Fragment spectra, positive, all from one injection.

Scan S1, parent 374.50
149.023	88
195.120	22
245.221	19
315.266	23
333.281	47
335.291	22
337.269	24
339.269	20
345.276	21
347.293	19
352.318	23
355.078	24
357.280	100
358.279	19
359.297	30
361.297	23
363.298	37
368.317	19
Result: Likely siloxane background ion. A better scan would help confirm this. (p = 0.93). Retention 1271 s.

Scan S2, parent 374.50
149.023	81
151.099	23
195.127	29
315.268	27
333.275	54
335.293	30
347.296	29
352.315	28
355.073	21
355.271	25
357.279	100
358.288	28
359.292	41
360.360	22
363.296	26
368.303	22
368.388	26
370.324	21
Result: Likely siloxane background ion. A better scan would help confirm this. (p = 0.93). Retention 1272 s.

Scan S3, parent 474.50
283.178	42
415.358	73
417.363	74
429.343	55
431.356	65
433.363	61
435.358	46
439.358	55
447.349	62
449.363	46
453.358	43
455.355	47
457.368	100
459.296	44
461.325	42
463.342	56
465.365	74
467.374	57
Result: Likely siloxane background ion. A better scan would help confirm this. (p = 0.93). Retention 1272 s.

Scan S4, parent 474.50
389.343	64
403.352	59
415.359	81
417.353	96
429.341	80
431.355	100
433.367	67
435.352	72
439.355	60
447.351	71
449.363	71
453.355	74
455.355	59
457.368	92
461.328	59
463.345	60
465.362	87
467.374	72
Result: Likely siloxane background ion. A better scan would help confirm this. (p = 0.93). Retention 1270 s.

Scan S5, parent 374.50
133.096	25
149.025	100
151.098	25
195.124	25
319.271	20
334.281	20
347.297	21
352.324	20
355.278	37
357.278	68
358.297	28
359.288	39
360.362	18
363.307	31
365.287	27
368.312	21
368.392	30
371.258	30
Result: Likely siloxane background ion. A better scan would help confirm this. (p = 0.93). Retention 1273 s.

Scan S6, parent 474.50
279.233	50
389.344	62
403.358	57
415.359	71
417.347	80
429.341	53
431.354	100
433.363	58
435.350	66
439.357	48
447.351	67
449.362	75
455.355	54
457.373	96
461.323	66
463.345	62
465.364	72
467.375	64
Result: Likely siloxane background ion. A better scan would help confirm this. (p = 0.93). Retention 1268 s.

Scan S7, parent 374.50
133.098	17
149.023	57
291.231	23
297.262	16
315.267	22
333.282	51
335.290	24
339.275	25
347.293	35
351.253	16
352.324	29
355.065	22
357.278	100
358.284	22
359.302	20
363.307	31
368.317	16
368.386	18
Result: Likely siloxane background ion. A better scan would help confirm this. (p = 0.93). Retention 1268 s.

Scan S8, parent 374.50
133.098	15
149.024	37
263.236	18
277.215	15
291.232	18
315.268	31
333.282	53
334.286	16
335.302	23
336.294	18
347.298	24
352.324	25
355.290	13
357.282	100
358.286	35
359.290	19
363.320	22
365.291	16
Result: Likely siloxane background ion. A better scan would help confirm this. (p = 0.93). Retention 1267 s.

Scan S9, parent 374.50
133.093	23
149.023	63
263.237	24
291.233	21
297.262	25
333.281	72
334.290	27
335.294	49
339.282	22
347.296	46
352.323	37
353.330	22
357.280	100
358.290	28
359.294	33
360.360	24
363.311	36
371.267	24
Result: Likely siloxane background ion. A better scan would help confirm this. (p = 0.93). Retention 1265 s.

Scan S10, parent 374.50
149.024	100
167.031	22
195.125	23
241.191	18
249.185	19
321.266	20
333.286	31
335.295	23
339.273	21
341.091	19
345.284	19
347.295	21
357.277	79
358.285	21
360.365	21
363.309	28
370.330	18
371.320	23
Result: Likely siloxane background ion. A better scan would help confirm this. (p = 0.93). Retention 1271 s.

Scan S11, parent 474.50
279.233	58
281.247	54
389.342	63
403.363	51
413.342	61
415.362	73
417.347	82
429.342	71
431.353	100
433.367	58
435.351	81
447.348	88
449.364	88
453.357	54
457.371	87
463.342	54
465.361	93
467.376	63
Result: Likely siloxane background ion. A better scan would help confirm this. (p = 0.93). Retention 1269 s.

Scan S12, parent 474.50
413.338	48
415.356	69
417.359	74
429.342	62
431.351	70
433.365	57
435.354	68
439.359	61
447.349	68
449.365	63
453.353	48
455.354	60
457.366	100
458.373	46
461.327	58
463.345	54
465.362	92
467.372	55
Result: Likely siloxane background ion. A better scan would help confirm this. (p = 0.93). Retention 1271 s.

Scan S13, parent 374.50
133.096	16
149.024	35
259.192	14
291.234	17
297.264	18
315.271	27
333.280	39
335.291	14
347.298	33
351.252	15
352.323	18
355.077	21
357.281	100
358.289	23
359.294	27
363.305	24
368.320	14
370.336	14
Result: Likely siloxane background ion. A better scan would help confirm this. (p = 0.93). Retention 1269 s.

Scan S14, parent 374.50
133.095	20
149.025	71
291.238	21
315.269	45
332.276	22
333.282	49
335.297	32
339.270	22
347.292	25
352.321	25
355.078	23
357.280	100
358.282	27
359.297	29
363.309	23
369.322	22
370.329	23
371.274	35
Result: Likely siloxane background ion. A better scan would help confirm this. (p = 0.93). Retention 1270 s.

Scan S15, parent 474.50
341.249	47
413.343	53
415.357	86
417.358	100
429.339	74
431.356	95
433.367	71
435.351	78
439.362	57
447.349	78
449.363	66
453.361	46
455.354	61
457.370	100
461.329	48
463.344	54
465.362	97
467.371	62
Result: Likely siloxane background ion. A better scan would help confirm this. (p = 0.93). Retention 1271 s.

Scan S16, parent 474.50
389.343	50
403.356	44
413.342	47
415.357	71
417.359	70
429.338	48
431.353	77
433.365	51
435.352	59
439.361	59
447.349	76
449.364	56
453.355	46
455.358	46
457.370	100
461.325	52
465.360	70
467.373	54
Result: Likely siloxane background ion. A better scan would help confirm this. (p = 0.93). Retention 1269 s.

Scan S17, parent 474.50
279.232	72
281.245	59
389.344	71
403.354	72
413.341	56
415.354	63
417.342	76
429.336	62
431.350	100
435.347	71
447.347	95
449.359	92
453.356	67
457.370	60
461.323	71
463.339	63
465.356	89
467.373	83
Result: Likely siloxane background ion. A better scan would help confirm this. (p = 0.93). Retention 1266 s.

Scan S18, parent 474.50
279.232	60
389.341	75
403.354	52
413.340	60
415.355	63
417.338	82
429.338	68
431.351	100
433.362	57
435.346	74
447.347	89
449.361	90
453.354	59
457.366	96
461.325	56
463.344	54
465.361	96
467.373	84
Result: Likely siloxane background ion. A better scan would help confirm this. (p = 0.93). Retention 1267 s.

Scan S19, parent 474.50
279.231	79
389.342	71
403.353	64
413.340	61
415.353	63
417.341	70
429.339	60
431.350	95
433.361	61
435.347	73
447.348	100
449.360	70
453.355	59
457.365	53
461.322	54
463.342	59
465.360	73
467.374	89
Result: Likely siloxane background ion. A better scan would help confirm this. (p = 0.93). Retention 1265 s.

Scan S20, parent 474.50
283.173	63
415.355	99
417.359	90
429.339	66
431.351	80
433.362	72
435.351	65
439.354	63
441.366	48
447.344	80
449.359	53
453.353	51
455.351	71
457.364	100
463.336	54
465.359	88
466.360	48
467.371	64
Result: Likely siloxane background ion. A better scan would help confirm this. (p = 0.93). Retention 1273 s.

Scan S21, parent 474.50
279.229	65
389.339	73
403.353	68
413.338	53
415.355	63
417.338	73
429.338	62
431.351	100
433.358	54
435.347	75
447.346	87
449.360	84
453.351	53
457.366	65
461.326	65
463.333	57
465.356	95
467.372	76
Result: Likely siloxane background ion. A better scan would help confirm this. (p = 0.93). Retention 1266 s.

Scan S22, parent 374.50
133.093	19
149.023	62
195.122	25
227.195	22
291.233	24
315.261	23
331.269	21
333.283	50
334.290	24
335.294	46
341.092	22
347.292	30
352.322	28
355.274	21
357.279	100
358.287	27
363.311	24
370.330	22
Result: Likely siloxane background ion. A better scan would help confirm this. (p = 0.93). Retention 1266 s.

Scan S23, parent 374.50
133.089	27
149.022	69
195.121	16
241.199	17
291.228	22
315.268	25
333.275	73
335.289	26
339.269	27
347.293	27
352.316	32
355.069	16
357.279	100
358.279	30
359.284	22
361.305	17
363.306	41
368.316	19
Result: Likely siloxane background ion. A better scan would help confirm this. (p = 0.93). Retention 1268 s.

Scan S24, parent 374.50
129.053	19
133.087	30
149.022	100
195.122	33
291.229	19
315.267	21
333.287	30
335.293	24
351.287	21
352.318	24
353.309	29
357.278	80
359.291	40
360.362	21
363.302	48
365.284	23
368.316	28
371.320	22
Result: Likely siloxane background ion. A better scan would help confirm this. (p = 0.93). Retention 1273 s.

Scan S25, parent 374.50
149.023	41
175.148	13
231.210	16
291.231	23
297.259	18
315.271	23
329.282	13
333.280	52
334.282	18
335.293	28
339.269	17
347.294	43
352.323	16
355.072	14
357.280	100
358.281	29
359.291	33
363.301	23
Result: Likely siloxane background ion. A better scan would help confirm this. (p = 0.93). Retention 1266 s.

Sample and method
Sample origin: Homo sapiens
Mass spectrometer: TripleTOF 5600+
Material: serum
Clinical group: NASH without carcinoma
Method: SWATH positive mode
Data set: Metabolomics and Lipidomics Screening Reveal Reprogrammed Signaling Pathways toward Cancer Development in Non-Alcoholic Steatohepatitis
Keywords: NASH, HCC, Cancer, Metabolomics
